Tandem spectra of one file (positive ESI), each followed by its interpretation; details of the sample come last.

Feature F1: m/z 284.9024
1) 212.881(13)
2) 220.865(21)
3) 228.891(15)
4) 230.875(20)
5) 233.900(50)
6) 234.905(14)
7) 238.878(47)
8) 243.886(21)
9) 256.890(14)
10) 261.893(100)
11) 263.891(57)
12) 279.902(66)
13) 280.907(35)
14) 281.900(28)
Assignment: Likely inorganic or metal-containing ion. Estimated probability 0.80. Eluted at 7.0 min.

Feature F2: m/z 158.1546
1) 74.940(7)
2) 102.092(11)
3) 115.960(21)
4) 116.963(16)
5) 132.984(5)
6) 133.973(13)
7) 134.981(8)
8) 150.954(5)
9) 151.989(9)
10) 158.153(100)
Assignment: Ion formula probably C9H20NO+. This scan alone may not settle the call. Eluted at 7.1 min.

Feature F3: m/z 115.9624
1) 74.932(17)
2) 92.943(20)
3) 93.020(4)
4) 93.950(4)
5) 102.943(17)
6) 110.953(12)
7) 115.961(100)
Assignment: Likely inorganic or metal-containing ion. This scan alone may not settle the call. Estimated probability 0.77. Eluted at 7.1 min.

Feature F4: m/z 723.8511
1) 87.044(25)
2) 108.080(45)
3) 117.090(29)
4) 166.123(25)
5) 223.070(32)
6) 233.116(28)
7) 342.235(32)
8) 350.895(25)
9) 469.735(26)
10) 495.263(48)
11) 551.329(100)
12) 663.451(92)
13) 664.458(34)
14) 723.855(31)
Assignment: Small ions: 166.123 C10H16NO+, 87.044 C4H7O2+. Eluted at 7.1 min.

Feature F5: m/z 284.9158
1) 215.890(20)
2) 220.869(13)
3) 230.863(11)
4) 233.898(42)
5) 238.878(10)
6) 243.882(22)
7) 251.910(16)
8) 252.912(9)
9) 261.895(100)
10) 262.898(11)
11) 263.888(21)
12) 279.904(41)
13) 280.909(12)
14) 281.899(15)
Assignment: Likely inorganic or metal-containing ion. This scan alone may not settle the call. Estimated probability 0.76. Eluted at 7.1 min.

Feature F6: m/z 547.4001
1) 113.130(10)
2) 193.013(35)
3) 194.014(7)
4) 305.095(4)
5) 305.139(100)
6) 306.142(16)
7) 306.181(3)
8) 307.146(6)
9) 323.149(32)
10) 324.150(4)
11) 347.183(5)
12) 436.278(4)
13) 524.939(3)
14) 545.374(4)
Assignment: Likely formula C33H54O6 ([M+H]+, ion C33H55O6+). Class: Benzene and substituted derivatives. Estimated probability 0.94. Eluted at 7.2 min.
Ranked candidates for C33H54O6 [M+H]+: Tris(2-ethylhexyl)trimellitate, CCCCC(CC)COC(=O)c1ccc(C(=O)OCC(CC)CCCC)c(C(=O)OCC(CC)CCCC)c1: 0.30; trioctyl benzene-1,2,4-tricarboxylate, CCCCCCCCOC(=O)c1ccc(C(=O)OCCCCCCCC)c(C(=O)OCCCCCCCC)c1: 0.14; tris(6-methylheptyl) benzene-1,2,4-tricarboxylate, CC(C)CCCCCOC(=O)c1ccc(C(=O)OCCCCCC(C)C)c(C(=O)OCCCCCC(C)C)c1: 0.09; trioctan-2-yl benzene-1,2,4-tricarboxylate, CCCCCCC(C)OC(=O)c1ccc(C(=O)OC(C)CCCCCC)c(C(=O)OC(C)CCCCCC)c1: 0.04; something else: 0.43

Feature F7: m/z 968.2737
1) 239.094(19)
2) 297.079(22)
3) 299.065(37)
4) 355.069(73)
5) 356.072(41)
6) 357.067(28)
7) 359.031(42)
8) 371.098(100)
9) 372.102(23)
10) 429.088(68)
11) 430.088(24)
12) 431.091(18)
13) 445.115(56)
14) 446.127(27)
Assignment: Likely siloxane background ion. Estimated probability 0.95. Eluted at 7.3 min.

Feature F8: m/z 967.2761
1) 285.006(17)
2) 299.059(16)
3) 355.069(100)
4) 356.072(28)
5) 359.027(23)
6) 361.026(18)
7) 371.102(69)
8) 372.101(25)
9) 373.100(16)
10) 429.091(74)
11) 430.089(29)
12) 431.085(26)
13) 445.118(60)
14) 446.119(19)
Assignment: Likely siloxane background ion. This scan alone may not settle the call. Estimated probability 0.93. Eluted at 7.3 min.

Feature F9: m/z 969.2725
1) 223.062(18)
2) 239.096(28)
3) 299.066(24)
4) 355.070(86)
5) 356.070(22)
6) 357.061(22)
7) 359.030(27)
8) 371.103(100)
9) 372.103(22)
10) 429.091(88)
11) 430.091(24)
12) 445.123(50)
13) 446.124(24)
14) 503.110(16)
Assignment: Likely siloxane background ion. Estimated probability 0.95. Eluted at 7.3 min.

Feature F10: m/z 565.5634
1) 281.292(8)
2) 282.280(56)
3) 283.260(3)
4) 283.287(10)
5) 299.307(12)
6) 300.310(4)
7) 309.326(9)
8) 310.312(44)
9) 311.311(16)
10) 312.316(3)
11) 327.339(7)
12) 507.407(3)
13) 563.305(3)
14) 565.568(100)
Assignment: [M+H]+ of C36H72N2O2; probably N-[2-(hexadecanoylamino)ethyl]octadecanamide, CCCCCCCCCCCCCCCCCC(=O)NCCNC(=O)CCCCCCCCCCCCCCC or a near isomer. Class: Fatty Acyls. Estimated probability 0.75. Eluted at 7.3 min.
Ranked candidates for C36H72N2O2 [M+H]+: N-[2-(hexadecanoylamino)ethyl]octadecanamide, CCCCCCCCCCCCCCCCCC(=O)NCCNC(=O)CCCCCCCCCCCCCCC: 0.75; something else: 0.25

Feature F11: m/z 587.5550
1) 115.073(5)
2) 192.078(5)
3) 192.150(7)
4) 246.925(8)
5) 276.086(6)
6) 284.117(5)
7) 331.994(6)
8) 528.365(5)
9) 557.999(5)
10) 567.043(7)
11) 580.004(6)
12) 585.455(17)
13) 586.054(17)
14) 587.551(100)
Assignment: The ion is C36H72N2NaO2+. Another ion of the same compound would help confirm this. Eluted at 7.4 min.

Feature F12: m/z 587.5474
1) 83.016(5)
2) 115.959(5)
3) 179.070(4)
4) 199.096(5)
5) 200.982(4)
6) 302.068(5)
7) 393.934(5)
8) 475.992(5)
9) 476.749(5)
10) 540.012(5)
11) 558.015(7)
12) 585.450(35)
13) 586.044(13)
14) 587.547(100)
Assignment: The ion is C36H72N2NaO2+. Another ion of the same compound would help confirm this. Eluted at 7.4 min.

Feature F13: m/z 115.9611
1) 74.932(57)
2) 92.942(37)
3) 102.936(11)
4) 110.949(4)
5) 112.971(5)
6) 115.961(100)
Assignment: Likely inorganic or metal-containing ion. Estimated probability 0.80. Eluted at 7.4 min.

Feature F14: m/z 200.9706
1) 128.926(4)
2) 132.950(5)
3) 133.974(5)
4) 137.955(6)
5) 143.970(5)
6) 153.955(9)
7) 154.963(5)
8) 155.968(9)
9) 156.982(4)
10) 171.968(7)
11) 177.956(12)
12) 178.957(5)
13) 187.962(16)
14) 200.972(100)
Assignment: Likely inorganic or metal-containing ion. This scan alone may not settle the call. Estimated probability 0.78. Eluted at 7.5 min.

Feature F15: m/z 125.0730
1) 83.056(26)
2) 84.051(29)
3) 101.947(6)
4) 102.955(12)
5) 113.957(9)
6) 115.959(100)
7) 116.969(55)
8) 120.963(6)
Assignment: Likely inorganic or metal-containing ion. Estimated probability 0.80. Eluted at 7.5 min.

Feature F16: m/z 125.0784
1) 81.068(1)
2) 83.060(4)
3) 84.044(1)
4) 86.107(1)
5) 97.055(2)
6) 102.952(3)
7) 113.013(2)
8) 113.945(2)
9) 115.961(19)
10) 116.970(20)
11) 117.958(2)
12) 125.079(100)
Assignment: Likely inorganic or metal-containing ion. Estimated probability 0.80. Eluted at 7.5 min.

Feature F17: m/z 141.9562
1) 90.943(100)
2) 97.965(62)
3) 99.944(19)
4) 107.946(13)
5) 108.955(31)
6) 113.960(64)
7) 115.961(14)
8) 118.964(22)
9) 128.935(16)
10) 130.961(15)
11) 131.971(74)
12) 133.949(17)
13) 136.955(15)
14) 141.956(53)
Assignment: Likely inorganic or metal-containing ion. Estimated probability 0.80. Eluted at 7.5 min.

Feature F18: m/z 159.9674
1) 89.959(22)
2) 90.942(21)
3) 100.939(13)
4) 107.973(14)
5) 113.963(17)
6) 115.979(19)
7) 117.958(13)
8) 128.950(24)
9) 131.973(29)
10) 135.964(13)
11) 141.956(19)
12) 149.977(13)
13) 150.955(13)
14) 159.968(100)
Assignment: Likely inorganic or metal-containing ion. This scan alone may not settle the call. Estimated probability 0.74. Eluted at 7.6 min.

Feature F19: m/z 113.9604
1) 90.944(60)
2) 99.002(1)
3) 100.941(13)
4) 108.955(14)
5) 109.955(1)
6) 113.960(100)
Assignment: Likely inorganic or metal-containing ion. Estimated probability 0.80. Eluted at 7.6 min.

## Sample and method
Organism or sample type: Homo sapiens
Mass spectrometer: maXis
Study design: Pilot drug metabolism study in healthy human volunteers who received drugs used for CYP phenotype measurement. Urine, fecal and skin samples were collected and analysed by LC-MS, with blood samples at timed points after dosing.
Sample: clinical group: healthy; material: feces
Dataset: DrugMetabolism
